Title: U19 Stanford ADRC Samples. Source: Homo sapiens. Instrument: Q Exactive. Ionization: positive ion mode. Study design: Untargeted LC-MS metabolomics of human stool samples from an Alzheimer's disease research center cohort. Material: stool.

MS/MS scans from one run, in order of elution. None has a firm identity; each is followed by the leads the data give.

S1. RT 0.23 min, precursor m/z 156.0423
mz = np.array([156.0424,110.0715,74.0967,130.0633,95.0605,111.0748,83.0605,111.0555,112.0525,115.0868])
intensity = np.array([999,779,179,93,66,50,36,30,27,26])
Best ion formula, uncertain: C5H11KNO2+. Another ion of the same compound would help confirm this.

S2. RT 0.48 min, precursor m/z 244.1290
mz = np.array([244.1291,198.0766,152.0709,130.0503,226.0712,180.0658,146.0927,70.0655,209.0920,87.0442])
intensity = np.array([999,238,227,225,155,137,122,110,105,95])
Best ion formula, uncertain: C10H18N3O4+.
Annotated peaks: 244.1291: C10H18N3O4+ precursor; 209.0920: C10H13N2O3+ loss of H2O + NH3; 198.0766: C9H12NO4+ loss of CH6N2; 180.0658: C9H10NO3+ loss of CH8N2O; 152.0709: C8H10NO2+ loss of C2H8N2O2; 146.0927: C5H12N3O2+ loss of C5H6O2; 130.0503: C5H8NO3+; 87.0442: C4H7O2+; 70.0655: C4H8N+

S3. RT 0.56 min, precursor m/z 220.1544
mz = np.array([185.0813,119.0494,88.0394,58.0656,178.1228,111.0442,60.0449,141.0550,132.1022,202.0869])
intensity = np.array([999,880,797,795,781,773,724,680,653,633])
Best ion formula, uncertain: C10H22NO4+.
Possible structures for C10H21NO4 [M+H]+ (probability): Miglustat, CCCCN1CC(O)C(O)C(O)C1CO: 0.20; none of these: 0.80
Annotated peaks: 132.1022: C6H14NO2+ loss of C4H8O2; 119.0494: C8H7O+; 111.0442: C6H7O2+; 88.0394: C3H6NO2+; 60.0449: C2H6NO+; 58.0656: C3H8N+

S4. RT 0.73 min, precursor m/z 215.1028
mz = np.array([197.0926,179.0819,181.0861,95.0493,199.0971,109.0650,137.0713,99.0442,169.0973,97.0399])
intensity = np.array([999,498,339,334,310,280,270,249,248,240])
C9H15N2O4+; most likely C9H14N2O4 as [M+H]+. No structure assigned.
Possible structures for C9H14N2O4 [M+H]+ (probability): O=C(O)CCCC1OCC2NC(=O)NC21 (in silico): 0.10; none of these: 0.90
Annotated peaks: 197.0926: C9H13N2O3+ loss of H2O; 179.0819: C9H11N2O2+ loss of 2 H2O; 169.0973: C8H13N2O2+ loss of CH2O2; 137.0713: C7H9N2O+ loss of C2H6O3; 109.0650: C7H9O+; 99.0442: C5H7O2+; 97.0399: C4H5N2O+; 95.0493: C6H7O+

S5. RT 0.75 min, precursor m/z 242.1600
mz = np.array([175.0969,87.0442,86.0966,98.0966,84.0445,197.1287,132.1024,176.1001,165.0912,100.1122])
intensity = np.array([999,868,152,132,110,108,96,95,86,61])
C9H24NO6+; most likely C9H20O6 as [M+NH4]+. No structure assigned.
Annotated peaks: 175.0969: C8H15O4+ loss of CH9NO2; 87.0442: C4H7O2+

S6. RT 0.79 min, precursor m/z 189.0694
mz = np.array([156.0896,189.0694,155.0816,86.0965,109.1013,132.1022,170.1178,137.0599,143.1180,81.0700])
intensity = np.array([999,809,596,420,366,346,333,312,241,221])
Precursor loses H2S to 155.0816. Low-mass fragments fit 155.0816 C7H11N2O2+, 109.1013 C8H13+, 86.0965 C5H12N+, 81.0700 C6H9+. Ranked ion formulas (unconfirmed): C7H13N2O2S+ (49% of fragment height).

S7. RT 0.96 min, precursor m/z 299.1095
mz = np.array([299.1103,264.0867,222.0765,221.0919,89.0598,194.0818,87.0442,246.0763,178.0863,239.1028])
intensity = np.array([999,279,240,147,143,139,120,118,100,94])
Low-mass fragments fit 89.0598 C4H9O2+, 87.0442 C4H7O2+.

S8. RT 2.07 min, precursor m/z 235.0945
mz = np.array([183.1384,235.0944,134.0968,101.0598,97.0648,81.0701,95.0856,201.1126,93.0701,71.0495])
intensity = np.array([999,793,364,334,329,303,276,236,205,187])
Low-mass fragments fit 101.0598 C5H9O2+, 97.0648 C6H9O+, 95.0856 C7H11+, 93.0701 C7H9+, 81.0701 C6H9+, 71.0495 C4H7O+.

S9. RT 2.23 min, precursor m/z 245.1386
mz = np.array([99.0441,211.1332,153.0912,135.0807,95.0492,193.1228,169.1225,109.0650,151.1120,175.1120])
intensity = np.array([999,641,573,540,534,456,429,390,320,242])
Best ion formula, uncertain: C12H21O5+.
Annotated peaks: 169.1225: C10H17O2+ loss of C2H4O3; 153.0912: C9H13O2+ loss of C3H8O3; 151.1120: C10H15O+ loss of C2H6O4; 135.0807: C9H11O+; 109.0650: C7H9O+; 99.0441: C5H7O2+; 95.0492: C6H7O+

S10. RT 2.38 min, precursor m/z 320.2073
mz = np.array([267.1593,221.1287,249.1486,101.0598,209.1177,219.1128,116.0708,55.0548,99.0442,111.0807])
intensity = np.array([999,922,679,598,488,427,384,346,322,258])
Best ion formula, uncertain: C15H30NO6+. Another ion of the same compound would help confirm this.
Annotated peaks: 267.1593: C15H23O4+ loss of 2 H2O + NH3; 249.1486: C15H21O3+ loss of H9NO3; 209.1177: C12H17O3+; 116.0708: C5H10NO2+; 111.0807: C7H11O+; 101.0598: C5H9O2+; 99.0442: C5H7O2+; 55.0548: C4H7+

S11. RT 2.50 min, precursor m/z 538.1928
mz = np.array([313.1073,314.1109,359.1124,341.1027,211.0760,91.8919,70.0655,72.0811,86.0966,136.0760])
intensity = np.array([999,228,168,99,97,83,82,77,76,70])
Low-mass fragments fit 136.0760 C8H10NO+, 86.0966 C5H12N+, 72.0811 C4H10N+, 70.0655 C4H8N+.

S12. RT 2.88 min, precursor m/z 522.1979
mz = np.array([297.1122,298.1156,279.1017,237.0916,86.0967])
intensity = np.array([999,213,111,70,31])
Best ion formula, uncertain: C25H32NO11+.
Annotated peaks: 297.1122: C18H17O4+; 279.1017: C18H15O3+; 237.0916: C16H13O2+

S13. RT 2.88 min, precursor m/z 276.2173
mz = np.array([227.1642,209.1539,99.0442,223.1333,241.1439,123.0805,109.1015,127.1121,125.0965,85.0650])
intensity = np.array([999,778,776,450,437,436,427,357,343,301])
Best ion formula, uncertain: C14H30NO4+.
Annotated peaks: 227.1642: C13H23O3+ loss of CH7NO; 209.1539: C13H21O2+ loss of CH9NO2; 127.1121: C8H15O+; 125.0965: C8H13O+; 123.0805: C8H11O+; 109.1015: C8H13+; 99.0442: C5H7O2+; 85.0650: C5H9O+

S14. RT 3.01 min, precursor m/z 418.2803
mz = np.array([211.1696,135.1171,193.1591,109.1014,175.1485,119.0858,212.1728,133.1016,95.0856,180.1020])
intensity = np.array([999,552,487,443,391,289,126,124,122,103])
C21H40NO7+; most likely C21H36O7 as [M+NH4]+. No structure assigned.
Annotated peaks: 211.1696: C13H23O2+; 193.1591: C13H21O+; 180.1020: C10H14NO2+; 175.1485: C13H19+; 135.1171: C10H15+; 133.1016: C10H13+; 119.0858: C9H11+; 109.1014: C8H13+; 95.0856: C7H11+

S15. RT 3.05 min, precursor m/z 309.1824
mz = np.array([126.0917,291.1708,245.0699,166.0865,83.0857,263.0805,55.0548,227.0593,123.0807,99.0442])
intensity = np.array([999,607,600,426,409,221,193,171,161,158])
Best ion formula, uncertain: C16H25N2O4+. A better scan would help confirm this.
Annotated peaks: 291.1708: C16H23N2O3+ loss of H2O; 166.0865: C9H12NO2+; 126.0917: C7H12NO+; 123.0807: C8H11O+; 99.0442: C5H7O2+; 83.0857: C6H11+; 55.0548: C4H7+

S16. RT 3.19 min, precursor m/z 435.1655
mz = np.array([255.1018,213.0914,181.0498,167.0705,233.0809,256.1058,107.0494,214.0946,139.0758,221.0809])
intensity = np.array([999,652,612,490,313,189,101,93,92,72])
Best ion formula, uncertain: C22H27O9+.
Possible structures for C22H26O9 [M+H]+ (probability): Ciwujiatone, COc1cc(C(=O)C2COC(c3cc(OC)c(O)c(OC)c3)C2CO)cc(OC)c1O: 0.14; none of these: 0.86
Annotated peaks: 255.1018: C16H15O3+; 233.0809: C13H13O4+; 221.0809: C12H13O4+; 213.0914: C14H13O2+; 181.0498: C9H9O4+; 167.0705: C9H11O3+; 139.0758: C8H11O2+; 107.0494: C7H7O+

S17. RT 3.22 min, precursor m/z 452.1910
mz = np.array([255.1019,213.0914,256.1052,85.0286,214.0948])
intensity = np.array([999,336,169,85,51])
Best ion formula, uncertain: C22H30NO9+. Another ion of the same compound would help confirm this.
Annotated peaks: 255.1019: C16H15O3+; 213.0914: C14H13O2+; 85.0286: C4H5O2+

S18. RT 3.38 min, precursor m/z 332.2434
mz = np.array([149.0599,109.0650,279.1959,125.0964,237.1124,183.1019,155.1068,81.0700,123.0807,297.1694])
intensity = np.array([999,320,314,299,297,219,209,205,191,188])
C17H34NO5+; most likely C17H30O5 as [M+NH4]+. No structure assigned.
Annotated peaks: 279.1959: C17H27O3+ loss of 2 H2O + NH3; 155.1068: C9H15O2+; 149.0599: C9H9O2+; 125.0964: C8H13O+; 123.0807: C8H11O+; 109.0650: C7H9O+; 81.0700: C6H9+

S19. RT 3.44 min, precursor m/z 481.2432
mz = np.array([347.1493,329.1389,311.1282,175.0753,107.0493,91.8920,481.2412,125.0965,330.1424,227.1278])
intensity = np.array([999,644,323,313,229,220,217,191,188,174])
Low-mass fragments fit 125.0965 C8H13O+, 107.0493 C7H7O+.

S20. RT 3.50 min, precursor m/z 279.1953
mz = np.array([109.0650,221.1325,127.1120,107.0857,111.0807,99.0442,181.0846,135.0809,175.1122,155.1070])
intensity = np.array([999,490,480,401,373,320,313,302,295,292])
Low-mass fragments fit 155.1070 C9H15O2+, 135.0809 C9H11O+, 127.1120 C8H15O+, 111.0807 C7H11O+, 109.0650 C7H9O+, 107.0857 C8H11+, 99.0442 C5H7O2+.

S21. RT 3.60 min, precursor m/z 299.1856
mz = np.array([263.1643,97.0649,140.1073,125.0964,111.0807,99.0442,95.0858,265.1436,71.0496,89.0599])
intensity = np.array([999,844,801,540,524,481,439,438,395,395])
Best ion formula, uncertain: C16H27O5+.
Annotated peaks: 265.1436: C15H21O4+ loss of CH6O; 263.1643: C16H23O3+ loss of 2 H2O; 125.0964: C8H13O+; 111.0807: C7H11O+; 99.0442: C5H7O2+; 97.0649: C6H9O+; 95.0858: C7H11+; 89.0599: C4H9O2+; 71.0496: C4H7O+

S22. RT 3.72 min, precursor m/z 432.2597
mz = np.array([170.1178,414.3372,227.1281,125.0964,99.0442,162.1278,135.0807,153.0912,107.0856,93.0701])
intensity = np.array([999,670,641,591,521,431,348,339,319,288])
Best ion formula, uncertain: C21H38NO8+.
Annotated peaks: 227.1281: C12H19O4+; 170.1178: C9H16NO2+; 162.1278: C11H16N+; 153.0912: C9H13O2+; 135.0807: C9H11O+; 125.0964: C8H13O+; 107.0856: C8H11+; 99.0442: C5H7O2+; 93.0701: C7H9+

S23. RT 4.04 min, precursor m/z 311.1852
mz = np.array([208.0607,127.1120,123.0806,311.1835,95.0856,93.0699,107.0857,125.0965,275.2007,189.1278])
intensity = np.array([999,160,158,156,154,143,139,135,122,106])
Best ion formula, uncertain: C17H27O5+.

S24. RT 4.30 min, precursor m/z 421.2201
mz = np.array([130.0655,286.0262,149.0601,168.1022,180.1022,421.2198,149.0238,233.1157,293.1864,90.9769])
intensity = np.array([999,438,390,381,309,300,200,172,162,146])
The ion is C21H34NaO7+. A better scan would help confirm this. Some main peaks are unassigned, so the spectrum may be mixed.

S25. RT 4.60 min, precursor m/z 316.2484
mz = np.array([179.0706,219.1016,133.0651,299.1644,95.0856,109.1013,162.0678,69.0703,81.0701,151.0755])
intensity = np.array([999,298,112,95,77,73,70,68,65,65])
Best ion formula, uncertain: C17H34NO4+. A better scan would help confirm this. Some main peaks are unassigned, so the spectrum may be mixed.

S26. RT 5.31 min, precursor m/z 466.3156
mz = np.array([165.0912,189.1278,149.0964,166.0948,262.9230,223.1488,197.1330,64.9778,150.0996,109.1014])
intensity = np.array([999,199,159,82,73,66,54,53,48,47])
Best ion formula, uncertain: C26H44NO6+.
Annotated peaks: 223.1488: C17H19+; 197.1330: C15H17+; 189.1278: C13H17O+; 165.0912: C10H13O2+; 149.0964: C10H13O+; 109.1014: C8H13+

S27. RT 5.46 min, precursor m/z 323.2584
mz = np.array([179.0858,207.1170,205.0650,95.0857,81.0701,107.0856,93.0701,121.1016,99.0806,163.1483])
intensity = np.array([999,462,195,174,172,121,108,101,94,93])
The ion is C20H35O3+. Some main peaks are unassigned, so the spectrum may be mixed.

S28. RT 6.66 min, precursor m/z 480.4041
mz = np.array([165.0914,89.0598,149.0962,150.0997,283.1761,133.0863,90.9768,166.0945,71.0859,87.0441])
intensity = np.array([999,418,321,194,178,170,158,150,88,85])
Best ion formula, uncertain: C29H54NO4+. Another ion of the same compound would help confirm this.
Annotated peaks: 165.0914: C10H13O2+; 149.0962: C10H13O+; 87.0441: C4H7O2+; 71.0859: C5H11+

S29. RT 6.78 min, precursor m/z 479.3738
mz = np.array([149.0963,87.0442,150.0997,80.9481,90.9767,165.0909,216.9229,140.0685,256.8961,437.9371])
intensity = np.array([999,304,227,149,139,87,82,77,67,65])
Best ion formula, uncertain: C29H51O5+.
Possible structures for C29H50O5 [M+H]+ (probability): Cc1c(C)c2c(c(C)c1O)CCC(C)(CCCC(CO)CCCC(CO)CCCC(C)CO)O2: 0.05; CC1=C(C)C2(OO)OC(C)(CCCC(C)CCCC(C)CCCC(C)C)CCC23OC3(C)C1=O: 0.03; CCCCCCCCCCCCCCCCC1(C)CCC23OC2(C)C(=O)C(C)=C(C)C3(OO)O1: 0.03; none of these: 0.89
Annotated peaks: 165.0909: C10H13O2+; 149.0963: C10H13O+; 87.0442: C4H7O2+

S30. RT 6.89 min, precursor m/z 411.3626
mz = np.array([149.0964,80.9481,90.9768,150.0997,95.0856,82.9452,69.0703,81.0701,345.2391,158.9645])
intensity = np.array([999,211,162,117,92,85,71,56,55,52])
C29H47O+; most likely C29H46O as [M+H]+. No structure assigned.
Possible structures for C29H46O [M+H]+ (probability): CC(C)=CCCC(C)CCCC(C)=CCCC1(C)CCc2cc(C)c(C)c(C)c2O1: 0.11; CC(C)=CCCC(C)=CCCC(C)CCCC1(C)CCc2c(C)cc(C)c(C)c2O1 (in silico): 0.06; none of these: 0.83
Annotated peaks: 149.0964: C10H13O+; 95.0856: C7H11+; 81.0701: C6H9+; 69.0703: C5H9+

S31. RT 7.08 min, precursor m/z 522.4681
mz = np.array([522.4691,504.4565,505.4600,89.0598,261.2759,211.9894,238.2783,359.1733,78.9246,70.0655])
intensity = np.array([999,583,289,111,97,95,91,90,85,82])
Precursor loses H2O to 504.4565. Low-mass fragments fit 89.0598 C4H9O2+, 70.0655 C4H8N+.

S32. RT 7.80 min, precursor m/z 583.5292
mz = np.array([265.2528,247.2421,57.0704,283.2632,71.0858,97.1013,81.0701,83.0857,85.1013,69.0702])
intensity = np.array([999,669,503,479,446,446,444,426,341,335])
C36H71O5+; most likely C36H70O5 as [M+H]+. No structure assigned. A better scan would help confirm this.
Possible structures for C36H70O5 [M+H]+ (probability): 12-(12-hydroxyoctadecanoyloxy)octadecanoic acid, CCCCCCC(O)CCCCCCCCCCC(=O)OC(CCCCCC)CCCCCCCCCCC(=O)O: 0.15; 12-(7-hydroxyoctadecanoyloxy)octadecanoic acid, CCCCCCCCCCCC(O)CCCCCC(=O)OC(CCCCCC)CCCCCCCCCCC(=O)O: 0.04; 8-hydroxyoctadecanoyl 8-hydroxyoctadecanoate, CCCCCCCCCCC(O)CCCCCCC(=O)OC(=O)CCCCCCC(O)CCCCCCCCCC: 0.03; none of these: 0.78
Annotated peaks: 283.2632: C18H35O2+; 265.2528: C18H33O+; 247.2421: C18H31+; 97.1013: C7H13+; 85.1013: C6H13+; 83.0857: C6H11+; 81.0701: C6H9+; 71.0858: C5H11+; 69.0702: C5H9+; 57.0704: C4H9+
